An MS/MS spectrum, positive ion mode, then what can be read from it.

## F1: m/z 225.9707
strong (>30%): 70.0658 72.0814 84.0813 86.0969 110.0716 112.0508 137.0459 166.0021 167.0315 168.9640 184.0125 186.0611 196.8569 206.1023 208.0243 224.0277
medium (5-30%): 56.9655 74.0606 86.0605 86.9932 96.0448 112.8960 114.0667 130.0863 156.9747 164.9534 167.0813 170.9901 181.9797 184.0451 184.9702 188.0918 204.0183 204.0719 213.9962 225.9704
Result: Formula: undetermined. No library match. RT 0.3 min.

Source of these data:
Species: Mus musculus
MS platform: Q Exactive Plus
Preparation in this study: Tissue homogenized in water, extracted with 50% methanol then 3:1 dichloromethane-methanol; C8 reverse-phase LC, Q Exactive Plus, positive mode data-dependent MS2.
Intestine segment position: C
Treatment: benznidazole
Time: 10 days of treatment
Material: large intestine tissue
Health: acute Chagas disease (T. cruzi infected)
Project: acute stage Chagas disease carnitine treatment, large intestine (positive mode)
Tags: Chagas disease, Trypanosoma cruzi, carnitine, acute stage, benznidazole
